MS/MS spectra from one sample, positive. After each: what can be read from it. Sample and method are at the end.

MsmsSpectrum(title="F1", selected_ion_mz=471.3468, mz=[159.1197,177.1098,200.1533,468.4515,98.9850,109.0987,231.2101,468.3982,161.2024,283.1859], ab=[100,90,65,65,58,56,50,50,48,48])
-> Best ion formula, uncertain: C30H47O4+. A better scan would help confirm this. Elutes at 566 s.

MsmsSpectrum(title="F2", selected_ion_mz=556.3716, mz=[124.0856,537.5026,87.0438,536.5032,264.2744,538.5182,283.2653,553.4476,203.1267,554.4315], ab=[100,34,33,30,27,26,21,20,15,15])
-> Low-mass fragments fit 87.0438 C4H7O2+. Elutes at 570 s.

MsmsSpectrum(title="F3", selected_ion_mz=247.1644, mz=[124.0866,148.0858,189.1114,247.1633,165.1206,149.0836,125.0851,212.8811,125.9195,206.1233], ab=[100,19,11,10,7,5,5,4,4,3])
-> Best ion formula, uncertain: C11H23N2O4+. A better scan would help confirm this. Some main peaks are unassigned, so the spectrum may be mixed. Elutes at 576 s.

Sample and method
Organism: Homo sapiens
MS platform: maXis impact HD
Preparation in this study: Fecal swabs extracted with 90% ethanol, sonicated, dried and resuspended. Reverse-phase UHPLC (Kinetex C18) with a Bruker maXis Impact HD qTOF, positive ESI, data-dependent MS/MS, 13 min gradient.
Sample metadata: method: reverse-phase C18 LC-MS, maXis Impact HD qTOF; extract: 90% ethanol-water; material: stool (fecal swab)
Project: American Gut Phase 1 - Metabolomics
